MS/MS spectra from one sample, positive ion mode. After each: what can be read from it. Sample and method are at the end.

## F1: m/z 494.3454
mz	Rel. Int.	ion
85.1047	13
89.0606	42
97.1011	8	C7H13+
102.0685	15
133.0856	34
146.0973	12
155.0999	28
177.1042	12
255.2330	45	C16H31O2+
309.2783	100	C20H37O2+
310.2863	25
311.2904	8
312.2082	9
397.2475	10
Result: Ion formula probably C28H48NO6+. This scan alone may not settle the call. (p = 0.75). tR 445 s.

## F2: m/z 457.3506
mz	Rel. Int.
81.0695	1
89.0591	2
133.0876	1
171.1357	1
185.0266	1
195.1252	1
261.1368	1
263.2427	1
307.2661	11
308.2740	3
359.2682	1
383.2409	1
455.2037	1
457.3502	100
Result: Ion formula probably C24H50NaO6+. This ion alone may not settle the call. tR 436 s.

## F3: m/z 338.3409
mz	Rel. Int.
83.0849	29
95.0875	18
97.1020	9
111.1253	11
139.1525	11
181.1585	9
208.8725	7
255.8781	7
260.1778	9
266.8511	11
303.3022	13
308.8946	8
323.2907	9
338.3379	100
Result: Mass differences fit H2O + NH3 to 303.3022. By mass alone: 97.1020 C7H13+, 83.0849 C6H11+. tR 459 s.

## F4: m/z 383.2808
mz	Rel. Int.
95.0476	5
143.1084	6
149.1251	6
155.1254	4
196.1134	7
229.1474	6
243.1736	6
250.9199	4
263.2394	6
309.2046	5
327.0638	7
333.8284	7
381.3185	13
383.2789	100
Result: Ion formula probably C22H39O5+. This scan alone may not settle the call. tR 433 s.

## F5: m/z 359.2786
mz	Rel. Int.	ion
83.0847	17	C6H11+
85.1020	19	C6H13+
95.0868	21
103.0405	28
109.1006	20	C8H13+
136.8495	13
137.1342	10
214.9903	8
221.2265	7	C16H29+
239.2372	100	C16H31O+
240.2166	8
257.2506	21
275.1786	8
283.2662	32
Result: Ion C20H39O5+, likely [M+H]+ of C20H38O5; structure open. This scan alone may not settle the call. (p = 0.75). tR 448 s.

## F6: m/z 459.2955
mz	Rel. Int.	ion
87.0432	6	C4H7O2+
89.0596	21	C4H9O2+
102.0683	4
109.1004	5	C8H13+
133.0850	19
177.1128	13	C8H17O4+
199.1708	7
243.1647	5
265.1637	4
283.2620	100	C18H35O2+
284.2660	14
285.2726	5
457.2783	5
459.2925	77	C24H43O8+ precursor
Result: Ion formula probably C24H43O8+. This scan alone may not settle the call. (p = 0.80). tR 442 s.

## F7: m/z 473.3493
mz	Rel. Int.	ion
117.0927	5
132.0741	4
173.0830	3
173.0990	4
281.2325	4
283.2029	6
283.2618	100	C18H35O2+
284.2697	15
309.2683	3
343.2389	3
408.7382	3
470.3201	24
471.3217	14
473.3472	30	C26H49O7+ precursor
Result: Ion formula probably C26H49O7+. This scan alone may not settle the call. (p = 0.75). tR 450 s.

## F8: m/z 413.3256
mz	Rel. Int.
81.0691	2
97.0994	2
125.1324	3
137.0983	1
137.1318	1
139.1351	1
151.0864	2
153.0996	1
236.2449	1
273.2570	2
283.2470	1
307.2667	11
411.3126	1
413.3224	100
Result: Ion formula probably C24H45O5+. This scan alone may not settle the call. tR 437 s.

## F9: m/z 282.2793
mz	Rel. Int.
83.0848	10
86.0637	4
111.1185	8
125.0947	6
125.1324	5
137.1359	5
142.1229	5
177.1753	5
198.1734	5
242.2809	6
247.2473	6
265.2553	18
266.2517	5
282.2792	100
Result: Ion formula probably C18H36NO+. tR 431 s.

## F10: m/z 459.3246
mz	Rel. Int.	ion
83.0848	4
85.0993	3
89.0601	30
133.0854	25
177.1138	9
221.1390	5
239.2324	3
283.2625	100	C18H35O2+
284.2674	22
285.2654	4
310.3087	3
Result: Ion formula probably C27H43N2O4+. This scan alone may not settle the call. (p = 0.53). tR 441 s.

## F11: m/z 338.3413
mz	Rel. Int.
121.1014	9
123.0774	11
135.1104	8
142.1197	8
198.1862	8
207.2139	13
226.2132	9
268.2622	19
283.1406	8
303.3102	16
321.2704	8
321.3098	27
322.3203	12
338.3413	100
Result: Ion formula probably C22H44NO+. tR 424 s.

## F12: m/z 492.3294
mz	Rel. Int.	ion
83.0874	4
89.0603	4
95.0848	5	C7H11+
166.0908	6
171.1388	12
177.1075	4
210.1191	8
240.2383	4
255.2346	9
283.2640	100	C18H35O2+
284.2664	36
318.2184	5
375.1995	4
421.2391	5
Result: Ion formula probably C28H46NO6+. This scan alone may not settle the call. (p = 0.70). tR 437 s.

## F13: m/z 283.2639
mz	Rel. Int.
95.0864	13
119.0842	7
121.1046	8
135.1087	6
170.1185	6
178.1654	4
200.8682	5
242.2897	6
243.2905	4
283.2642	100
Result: Ion formula probably C18H35O2+. This scan alone may not settle the call. tR 439 s.

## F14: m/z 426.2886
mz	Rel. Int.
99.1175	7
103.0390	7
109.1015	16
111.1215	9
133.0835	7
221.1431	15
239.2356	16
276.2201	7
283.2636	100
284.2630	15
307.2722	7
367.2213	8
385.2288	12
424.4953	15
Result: By mass alone: 109.1015 C8H13+, 103.0390 C4H7O3+, 99.1175 C7H15+. tR 443 s.

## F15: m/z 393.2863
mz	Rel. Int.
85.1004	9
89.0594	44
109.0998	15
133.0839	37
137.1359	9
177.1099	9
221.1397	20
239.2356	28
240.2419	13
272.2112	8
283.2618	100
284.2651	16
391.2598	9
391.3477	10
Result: By mass alone: 89.0594 C4H9O2+, 85.1004 C6H13+. tR 444 s.

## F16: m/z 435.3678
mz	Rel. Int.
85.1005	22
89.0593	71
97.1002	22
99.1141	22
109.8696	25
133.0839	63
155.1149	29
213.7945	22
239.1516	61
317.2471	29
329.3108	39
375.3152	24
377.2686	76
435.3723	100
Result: Ion C24H51O6+, likely [M+H]+ of C24H50O6; structure open. tR 437 s.

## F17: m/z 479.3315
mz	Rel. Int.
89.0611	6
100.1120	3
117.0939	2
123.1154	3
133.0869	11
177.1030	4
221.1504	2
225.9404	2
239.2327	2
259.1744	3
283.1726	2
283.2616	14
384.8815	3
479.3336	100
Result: By mass alone: 100.1120 C6H14N+. tR 437 s.

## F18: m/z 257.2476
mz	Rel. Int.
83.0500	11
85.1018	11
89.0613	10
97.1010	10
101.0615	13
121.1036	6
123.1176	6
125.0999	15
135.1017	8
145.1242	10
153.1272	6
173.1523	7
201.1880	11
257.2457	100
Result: The ion is C16H33O2+. tR 455 s.

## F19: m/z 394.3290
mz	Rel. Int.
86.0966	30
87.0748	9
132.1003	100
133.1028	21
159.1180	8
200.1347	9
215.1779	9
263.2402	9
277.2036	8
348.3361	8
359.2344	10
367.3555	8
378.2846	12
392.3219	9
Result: Ion formula probably C24H44NO3+. Some main peaks are unassigned, so the spectrum may be mixed. tR 434 s.

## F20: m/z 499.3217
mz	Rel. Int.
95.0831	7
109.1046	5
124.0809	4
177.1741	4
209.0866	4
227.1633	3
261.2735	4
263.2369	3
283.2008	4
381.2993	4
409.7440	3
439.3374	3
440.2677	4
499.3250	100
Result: Unassigned. tR 442 s.

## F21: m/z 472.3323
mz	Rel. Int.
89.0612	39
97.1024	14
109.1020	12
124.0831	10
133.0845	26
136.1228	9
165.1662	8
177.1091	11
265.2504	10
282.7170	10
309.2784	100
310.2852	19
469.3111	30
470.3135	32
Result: Not annotated. tR 447 s.

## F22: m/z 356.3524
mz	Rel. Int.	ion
83.0823	9
86.1029	7
97.0633	11
121.1051	8
126.1016	6
233.2336	6
254.2534	15
286.2584	6
331.3087	10
332.3158	6
338.2800	7
338.3403	100	C22H44NO+ (loss of H2O)
339.3427	23
354.3176	13
Result: Ion C22H46NO2+, likely [M+H]+ of C22H45NO2; structure open. (p = 0.80). tR 425 s.

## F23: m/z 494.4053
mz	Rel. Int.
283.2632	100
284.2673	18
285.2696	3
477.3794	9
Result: The ion is C26H56NO7+. Some main peaks are unassigned, so the spectrum may be mixed. tR 453 s.

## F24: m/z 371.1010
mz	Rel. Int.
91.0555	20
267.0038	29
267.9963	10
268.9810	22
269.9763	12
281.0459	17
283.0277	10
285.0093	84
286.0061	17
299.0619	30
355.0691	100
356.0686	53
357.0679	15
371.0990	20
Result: Reads as siloxane background ion. (p = 0.95). tR 455 s.

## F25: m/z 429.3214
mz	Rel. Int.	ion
85.1020	15	C6H13+
87.0495	7
89.0653	8
129.0687	7	C10H9+
131.0692	9	C6H11O3+
133.0885	21
135.1120	7
137.1689	9
283.2634	100	C18H35O2+
284.2685	19
309.2889	12
427.2625	7
427.2935	8
429.3204	45	C24H45O6+ precursor
Result: Ion formula probably C24H45O6+. (p = 0.64). tR 450 s.

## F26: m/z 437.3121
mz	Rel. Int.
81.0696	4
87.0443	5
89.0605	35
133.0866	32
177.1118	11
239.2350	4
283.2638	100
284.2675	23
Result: By mass alone: 89.0605 C4H9O2+. Candidate ion formulas, none certain: C22H45O8+, score 0.35. tR 441 s.

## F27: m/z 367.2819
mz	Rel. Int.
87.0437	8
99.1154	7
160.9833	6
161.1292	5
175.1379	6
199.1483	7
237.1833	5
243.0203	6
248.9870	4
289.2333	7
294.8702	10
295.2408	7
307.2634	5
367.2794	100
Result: Ion formula probably C20H40NaO4+. This scan alone may not settle the call. tR 458 s.

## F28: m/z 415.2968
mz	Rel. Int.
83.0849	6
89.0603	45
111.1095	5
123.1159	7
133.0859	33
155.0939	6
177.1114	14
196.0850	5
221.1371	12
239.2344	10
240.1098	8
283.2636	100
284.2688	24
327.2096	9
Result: By mass alone: 123.1159 C9H15+, 89.0603 C4H9O2+, 83.0849 C6H11+. tR 443 s.

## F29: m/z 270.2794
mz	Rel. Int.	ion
91.8925	1
116.1075	1	C6H14NO+
172.1698	1	C10H22NO+ (loss of C7H14)
270.2787	100	C17H36NO+ precursor
Result: Ion C17H36NO+, likely [M+H]+ of C17H35NO; structure open. (p = 0.79). tR 456 s.
Structure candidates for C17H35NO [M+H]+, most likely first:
Capsi-amide, CC(=O)NCCCCCCCCCCCCC(C)C: 0.30
N-heptyldecanamide, CCCCCCCCCC(=O)NCCCCCCC: 0.17
N-dodecylpentanamide, CCCCCCCCCCCCNC(=O)CCCC: 0.05
N-Methyl hexadecanamide, CCCCCCCCCCCCCCCC(=O)NC: 0.03
not listed: 0.45

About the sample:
Source: Homo sapiens
Acquired on: maXis
Study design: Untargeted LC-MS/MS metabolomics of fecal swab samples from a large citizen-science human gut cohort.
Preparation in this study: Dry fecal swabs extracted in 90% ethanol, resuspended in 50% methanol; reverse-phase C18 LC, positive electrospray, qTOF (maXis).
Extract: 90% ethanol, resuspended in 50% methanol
Clinical group: unhealthy (not otherwise specified)
Material: feces
Data set: AmericanGut3K dataset
